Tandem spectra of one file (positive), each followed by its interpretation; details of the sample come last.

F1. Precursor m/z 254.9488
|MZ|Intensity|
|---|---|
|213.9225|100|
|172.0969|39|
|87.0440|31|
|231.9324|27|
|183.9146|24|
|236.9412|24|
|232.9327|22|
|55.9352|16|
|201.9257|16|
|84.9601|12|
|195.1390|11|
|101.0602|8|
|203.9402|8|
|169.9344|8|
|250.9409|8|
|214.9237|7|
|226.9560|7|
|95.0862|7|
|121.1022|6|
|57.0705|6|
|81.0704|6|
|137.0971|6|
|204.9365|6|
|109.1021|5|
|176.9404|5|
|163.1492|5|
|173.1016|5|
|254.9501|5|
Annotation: Likely inorganic or metal-containing ion. This scan alone may not settle the call. RT = 3.9 min

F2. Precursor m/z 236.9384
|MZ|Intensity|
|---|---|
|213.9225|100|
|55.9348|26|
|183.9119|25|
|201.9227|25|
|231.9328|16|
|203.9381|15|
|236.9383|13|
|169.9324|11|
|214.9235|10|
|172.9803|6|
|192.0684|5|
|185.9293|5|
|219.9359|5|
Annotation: Likely inorganic or metal-containing ion. RT = 3.8 min

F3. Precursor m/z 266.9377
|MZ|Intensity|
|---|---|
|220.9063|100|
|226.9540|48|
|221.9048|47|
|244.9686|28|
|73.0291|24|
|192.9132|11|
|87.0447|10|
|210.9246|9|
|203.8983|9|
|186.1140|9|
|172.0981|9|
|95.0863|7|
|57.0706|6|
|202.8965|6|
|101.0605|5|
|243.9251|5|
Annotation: Likely inorganic or metal-containing ion. RT = 3.7 min

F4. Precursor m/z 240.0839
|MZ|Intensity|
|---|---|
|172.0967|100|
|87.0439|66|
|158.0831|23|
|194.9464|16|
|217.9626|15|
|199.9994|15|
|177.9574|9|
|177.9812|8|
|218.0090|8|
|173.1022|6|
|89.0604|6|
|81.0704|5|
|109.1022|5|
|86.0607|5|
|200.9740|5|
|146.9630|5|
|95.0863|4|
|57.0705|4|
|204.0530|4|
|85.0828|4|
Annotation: No confident match or formula. RT = 3.8 min

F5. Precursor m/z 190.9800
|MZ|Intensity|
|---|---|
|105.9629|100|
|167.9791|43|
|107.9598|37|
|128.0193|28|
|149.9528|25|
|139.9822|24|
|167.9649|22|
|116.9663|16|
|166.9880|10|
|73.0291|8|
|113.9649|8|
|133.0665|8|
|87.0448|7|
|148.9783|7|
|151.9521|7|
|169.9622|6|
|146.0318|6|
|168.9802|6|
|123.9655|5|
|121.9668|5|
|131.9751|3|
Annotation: Likely inorganic or metal-containing ion. RT = 3.8 min

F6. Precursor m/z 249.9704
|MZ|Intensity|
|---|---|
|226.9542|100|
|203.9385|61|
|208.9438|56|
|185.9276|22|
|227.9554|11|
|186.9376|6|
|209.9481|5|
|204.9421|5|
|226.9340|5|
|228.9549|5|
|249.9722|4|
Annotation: Likely inorganic or metal-containing ion. RT = 3.8 min

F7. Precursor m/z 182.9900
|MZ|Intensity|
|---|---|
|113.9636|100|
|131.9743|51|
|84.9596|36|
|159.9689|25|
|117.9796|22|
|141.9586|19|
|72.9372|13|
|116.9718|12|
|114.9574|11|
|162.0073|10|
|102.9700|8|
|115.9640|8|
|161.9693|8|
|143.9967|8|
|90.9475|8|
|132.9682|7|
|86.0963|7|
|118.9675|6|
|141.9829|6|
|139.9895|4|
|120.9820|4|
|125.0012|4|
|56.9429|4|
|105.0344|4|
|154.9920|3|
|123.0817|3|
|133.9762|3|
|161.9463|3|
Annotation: Likely inorganic or metal-containing ion. RT = 3.8 min

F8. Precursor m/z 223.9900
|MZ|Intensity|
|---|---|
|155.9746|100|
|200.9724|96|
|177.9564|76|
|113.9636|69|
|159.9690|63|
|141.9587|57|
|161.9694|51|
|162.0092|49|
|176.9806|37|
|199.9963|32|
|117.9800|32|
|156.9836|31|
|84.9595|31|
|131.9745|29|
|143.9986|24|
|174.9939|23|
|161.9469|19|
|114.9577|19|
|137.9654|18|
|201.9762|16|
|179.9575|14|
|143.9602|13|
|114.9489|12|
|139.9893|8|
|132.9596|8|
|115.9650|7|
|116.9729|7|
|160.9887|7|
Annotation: Likely inorganic or metal-containing ion. RT = 3.9 min

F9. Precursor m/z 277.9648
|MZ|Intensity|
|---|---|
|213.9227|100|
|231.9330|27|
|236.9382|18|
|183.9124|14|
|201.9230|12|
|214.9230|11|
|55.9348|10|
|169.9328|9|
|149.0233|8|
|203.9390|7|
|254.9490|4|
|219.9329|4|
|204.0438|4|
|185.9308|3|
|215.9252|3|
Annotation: Likely inorganic or metal-containing ion. RT = 3.7 min

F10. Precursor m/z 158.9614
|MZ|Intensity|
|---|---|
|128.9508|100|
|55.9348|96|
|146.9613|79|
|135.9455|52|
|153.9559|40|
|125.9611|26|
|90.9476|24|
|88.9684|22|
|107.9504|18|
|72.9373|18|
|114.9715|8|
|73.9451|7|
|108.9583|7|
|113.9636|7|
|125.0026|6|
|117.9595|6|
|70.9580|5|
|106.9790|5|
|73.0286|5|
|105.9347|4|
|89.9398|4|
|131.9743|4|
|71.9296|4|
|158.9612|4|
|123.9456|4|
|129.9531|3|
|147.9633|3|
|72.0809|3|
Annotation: Likely inorganic or metal-containing ion. RT = 3.7 min

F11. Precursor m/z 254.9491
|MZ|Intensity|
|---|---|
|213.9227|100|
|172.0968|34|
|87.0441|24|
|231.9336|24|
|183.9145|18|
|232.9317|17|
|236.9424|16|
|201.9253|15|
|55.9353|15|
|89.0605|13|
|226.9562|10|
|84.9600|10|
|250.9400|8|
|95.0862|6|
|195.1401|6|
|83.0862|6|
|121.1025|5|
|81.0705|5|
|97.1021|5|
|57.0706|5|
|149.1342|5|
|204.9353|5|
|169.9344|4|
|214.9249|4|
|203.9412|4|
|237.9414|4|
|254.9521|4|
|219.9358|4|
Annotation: Likely inorganic or metal-containing ion. This scan alone may not settle the call. RT = 3.7 min

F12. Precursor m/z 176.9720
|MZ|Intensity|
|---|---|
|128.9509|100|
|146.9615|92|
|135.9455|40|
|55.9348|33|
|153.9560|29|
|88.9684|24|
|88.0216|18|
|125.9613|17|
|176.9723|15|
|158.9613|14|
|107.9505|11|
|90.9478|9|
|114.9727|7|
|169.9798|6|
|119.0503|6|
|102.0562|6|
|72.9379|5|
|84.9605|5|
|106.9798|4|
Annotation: Likely inorganic or metal-containing ion. RT = 3.8 min

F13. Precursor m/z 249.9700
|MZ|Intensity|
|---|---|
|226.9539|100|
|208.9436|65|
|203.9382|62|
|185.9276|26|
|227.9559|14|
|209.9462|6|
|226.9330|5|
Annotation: Likely inorganic or metal-containing ion. RT = 3.9 min

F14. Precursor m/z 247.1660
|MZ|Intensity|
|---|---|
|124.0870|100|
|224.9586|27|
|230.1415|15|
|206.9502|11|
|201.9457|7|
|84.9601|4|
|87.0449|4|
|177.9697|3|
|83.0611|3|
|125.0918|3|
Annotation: Tentative composition C12H19N6+. This spectrum alone may not be enough to confirm it. RT = 3.7 min.
Peak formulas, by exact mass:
- 124.0870 C6H10N3+
- 230.1415 C12H16N5+

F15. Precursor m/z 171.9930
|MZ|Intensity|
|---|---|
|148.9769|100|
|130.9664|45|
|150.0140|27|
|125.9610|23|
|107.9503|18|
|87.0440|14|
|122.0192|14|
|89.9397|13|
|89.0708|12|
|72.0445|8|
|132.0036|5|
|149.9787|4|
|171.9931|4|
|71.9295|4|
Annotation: Likely inorganic or metal-containing ion. RT = 3.9 min

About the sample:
MS platform: Q Exactive
Preparation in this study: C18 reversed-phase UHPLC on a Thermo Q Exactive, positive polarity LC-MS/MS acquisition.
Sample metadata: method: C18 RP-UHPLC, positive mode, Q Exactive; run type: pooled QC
Dataset: ONR HumanStudy
Repository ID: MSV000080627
